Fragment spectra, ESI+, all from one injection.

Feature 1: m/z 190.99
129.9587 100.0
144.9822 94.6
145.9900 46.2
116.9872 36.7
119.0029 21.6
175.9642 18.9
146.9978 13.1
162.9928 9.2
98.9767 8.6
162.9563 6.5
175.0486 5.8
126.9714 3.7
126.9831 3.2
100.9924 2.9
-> Reads as inorganic or metal-containing ion. Retention 42.1 min.

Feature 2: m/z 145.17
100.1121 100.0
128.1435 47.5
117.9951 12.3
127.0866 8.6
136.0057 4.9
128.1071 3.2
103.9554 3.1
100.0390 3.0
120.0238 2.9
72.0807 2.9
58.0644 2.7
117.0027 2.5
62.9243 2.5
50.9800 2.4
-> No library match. No formula scored well. Retention 38.6 min.

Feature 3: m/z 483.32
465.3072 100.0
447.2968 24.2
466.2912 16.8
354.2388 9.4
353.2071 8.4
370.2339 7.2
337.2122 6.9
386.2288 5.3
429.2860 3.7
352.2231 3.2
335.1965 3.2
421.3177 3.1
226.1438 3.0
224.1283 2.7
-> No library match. No formula scored well. Retention 43.1 min.

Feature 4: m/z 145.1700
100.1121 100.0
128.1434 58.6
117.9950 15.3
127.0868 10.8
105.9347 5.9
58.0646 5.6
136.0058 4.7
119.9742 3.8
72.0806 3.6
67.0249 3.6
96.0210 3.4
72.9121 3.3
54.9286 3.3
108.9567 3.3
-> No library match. No formula scored well. Retention 40.9 min.

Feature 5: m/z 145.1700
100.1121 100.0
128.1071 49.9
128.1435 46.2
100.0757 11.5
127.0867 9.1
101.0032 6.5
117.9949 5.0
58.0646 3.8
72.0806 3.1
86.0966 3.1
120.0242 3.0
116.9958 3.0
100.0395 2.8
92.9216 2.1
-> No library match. No formula scored well. Retention 41.4 min.

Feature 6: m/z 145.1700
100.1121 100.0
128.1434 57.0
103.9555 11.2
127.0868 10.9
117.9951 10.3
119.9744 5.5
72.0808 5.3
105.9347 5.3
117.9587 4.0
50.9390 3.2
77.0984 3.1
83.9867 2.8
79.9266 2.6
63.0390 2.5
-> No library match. No formula scored well. Retention 39.2 min.

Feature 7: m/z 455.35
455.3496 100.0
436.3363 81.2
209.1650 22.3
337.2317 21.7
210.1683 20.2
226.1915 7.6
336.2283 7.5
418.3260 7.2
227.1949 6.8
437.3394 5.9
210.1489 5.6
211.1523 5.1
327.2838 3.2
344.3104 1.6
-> Tentative composition C24H45N4O4+. What was isolated is the M+2 isotope of that ion. Retention 42.9 min.

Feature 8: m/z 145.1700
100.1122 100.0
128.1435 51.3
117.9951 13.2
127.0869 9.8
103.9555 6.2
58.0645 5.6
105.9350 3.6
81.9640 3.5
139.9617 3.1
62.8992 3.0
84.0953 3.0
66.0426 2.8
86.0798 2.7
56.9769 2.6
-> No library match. No formula scored well. Retention 42.0 min.

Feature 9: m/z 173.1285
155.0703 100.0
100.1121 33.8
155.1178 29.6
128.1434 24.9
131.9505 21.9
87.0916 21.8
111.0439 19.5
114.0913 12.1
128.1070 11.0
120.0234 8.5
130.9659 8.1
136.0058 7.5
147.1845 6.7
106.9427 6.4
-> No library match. No formula scored well. Retention 41.5 min.

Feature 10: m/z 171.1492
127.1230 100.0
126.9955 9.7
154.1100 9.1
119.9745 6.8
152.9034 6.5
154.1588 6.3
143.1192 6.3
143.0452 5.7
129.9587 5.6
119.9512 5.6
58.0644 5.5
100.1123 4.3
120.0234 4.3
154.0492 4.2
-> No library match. No formula scored well. Retention 39.4 min.

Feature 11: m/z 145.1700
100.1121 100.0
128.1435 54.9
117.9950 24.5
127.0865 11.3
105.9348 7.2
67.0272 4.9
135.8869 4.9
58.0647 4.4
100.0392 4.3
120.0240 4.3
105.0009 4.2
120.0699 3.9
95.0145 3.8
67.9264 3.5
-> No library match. No formula scored well. Retention 38.1 min.

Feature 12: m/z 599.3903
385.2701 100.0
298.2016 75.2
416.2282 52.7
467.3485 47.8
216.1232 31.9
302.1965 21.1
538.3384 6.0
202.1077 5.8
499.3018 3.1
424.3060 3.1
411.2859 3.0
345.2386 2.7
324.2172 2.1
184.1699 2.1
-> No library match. No formula scored well. Retention 39.3 min.

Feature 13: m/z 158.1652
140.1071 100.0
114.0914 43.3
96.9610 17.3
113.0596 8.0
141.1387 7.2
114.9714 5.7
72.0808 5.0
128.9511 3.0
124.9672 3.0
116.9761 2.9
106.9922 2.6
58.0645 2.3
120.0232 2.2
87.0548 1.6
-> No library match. No formula scored well. Retention 41.1 min.

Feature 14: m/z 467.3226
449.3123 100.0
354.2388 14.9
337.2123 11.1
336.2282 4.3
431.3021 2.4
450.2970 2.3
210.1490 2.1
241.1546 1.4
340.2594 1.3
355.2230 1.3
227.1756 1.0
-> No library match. No formula scored well. Retention 42.3 min.

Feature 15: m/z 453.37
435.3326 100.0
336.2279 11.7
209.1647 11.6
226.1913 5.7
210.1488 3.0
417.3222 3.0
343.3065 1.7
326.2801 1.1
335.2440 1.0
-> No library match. No formula scored well. Retention 43.4 min.

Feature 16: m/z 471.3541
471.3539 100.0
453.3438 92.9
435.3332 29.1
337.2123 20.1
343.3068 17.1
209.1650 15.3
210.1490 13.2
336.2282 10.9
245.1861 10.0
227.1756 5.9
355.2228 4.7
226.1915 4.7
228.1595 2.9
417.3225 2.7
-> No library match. No formula scored well. Retention 39.0 min.

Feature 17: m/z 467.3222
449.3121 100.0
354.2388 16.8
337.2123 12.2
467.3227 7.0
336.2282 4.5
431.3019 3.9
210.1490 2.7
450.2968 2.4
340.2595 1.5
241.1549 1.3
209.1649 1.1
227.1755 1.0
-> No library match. No formula scored well. Retention 43.4 min.

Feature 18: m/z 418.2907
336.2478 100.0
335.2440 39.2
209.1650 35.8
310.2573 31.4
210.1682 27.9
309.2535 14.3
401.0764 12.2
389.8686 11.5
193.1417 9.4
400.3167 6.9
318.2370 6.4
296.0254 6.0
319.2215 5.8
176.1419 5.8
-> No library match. No formula scored well. Retention 42.4 min.

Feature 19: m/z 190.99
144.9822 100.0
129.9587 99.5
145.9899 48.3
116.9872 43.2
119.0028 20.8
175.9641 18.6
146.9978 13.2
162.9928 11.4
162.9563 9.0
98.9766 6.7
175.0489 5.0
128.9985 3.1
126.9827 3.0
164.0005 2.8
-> Reads as inorganic or metal-containing ion. Retention 38.4 min.

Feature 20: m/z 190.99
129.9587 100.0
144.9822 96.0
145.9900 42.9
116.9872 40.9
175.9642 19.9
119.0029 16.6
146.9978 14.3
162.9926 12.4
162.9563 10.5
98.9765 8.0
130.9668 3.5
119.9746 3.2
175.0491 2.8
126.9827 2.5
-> Reads as inorganic or metal-containing ion. Retention 37.6 min.

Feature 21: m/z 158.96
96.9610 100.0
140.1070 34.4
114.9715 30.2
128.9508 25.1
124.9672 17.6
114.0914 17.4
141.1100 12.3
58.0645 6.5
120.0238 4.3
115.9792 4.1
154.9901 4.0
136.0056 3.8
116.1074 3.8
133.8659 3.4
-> Reads as inorganic or metal-containing ion. Retention 40.5 min.

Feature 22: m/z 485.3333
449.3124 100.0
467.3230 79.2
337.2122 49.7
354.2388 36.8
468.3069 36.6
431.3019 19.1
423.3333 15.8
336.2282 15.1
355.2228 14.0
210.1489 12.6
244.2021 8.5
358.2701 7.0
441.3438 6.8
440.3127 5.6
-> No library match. No formula scored well. Retention 42.8 min.

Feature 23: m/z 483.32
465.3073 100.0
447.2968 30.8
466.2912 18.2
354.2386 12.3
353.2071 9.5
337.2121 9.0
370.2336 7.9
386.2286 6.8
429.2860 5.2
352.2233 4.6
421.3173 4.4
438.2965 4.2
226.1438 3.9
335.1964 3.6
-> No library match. No formula scored well. Retention 43.9 min.

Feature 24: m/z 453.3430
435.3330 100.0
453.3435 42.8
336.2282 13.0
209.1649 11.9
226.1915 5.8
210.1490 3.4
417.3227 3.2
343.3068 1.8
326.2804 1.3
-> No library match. No formula scored well. Retention 42.4 min.

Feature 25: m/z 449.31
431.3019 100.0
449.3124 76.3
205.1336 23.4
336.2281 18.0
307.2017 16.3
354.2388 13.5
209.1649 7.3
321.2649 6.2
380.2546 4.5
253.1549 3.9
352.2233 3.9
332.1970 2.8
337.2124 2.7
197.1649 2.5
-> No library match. No formula scored well. Retention 43.9 min.

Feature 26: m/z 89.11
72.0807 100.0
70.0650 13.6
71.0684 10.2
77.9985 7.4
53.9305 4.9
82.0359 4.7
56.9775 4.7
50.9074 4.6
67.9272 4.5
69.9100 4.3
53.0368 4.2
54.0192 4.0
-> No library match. No formula scored well. Retention 40.9 min.

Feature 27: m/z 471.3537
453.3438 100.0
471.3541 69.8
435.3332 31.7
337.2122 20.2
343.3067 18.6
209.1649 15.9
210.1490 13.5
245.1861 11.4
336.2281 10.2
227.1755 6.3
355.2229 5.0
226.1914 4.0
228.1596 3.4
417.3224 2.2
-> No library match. No formula scored well. Retention 38.0 min.

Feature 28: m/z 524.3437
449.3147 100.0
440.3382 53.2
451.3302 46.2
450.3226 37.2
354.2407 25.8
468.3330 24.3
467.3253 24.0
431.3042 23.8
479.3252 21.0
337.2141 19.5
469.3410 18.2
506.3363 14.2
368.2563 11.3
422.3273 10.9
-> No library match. No formula scored well. Retention 43.2 min.

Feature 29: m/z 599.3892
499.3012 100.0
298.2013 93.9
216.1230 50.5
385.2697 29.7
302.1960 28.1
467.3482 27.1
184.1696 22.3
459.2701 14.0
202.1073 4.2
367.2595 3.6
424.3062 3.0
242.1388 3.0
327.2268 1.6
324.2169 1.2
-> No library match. No formula scored well. Retention 37.9 min.

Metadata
Source given for the study: environmental samples
Mass spectrometer: LTQ Orbitrap Velos Pro
Preparation in this study: Filtered stream water, nano-HPLC on in-house C18 column (ACN/water/formic acid gradient), LTQ Orbitrap Velos Pro, positive ESI, data-dependent top 5 CID MS2.
Microcosm type: biotic
Setting: West Elk stream
Treatment: DBNPA biocide
Time: day 14
Material: stream water
Health: hydraulic fracturing unimpacted
Data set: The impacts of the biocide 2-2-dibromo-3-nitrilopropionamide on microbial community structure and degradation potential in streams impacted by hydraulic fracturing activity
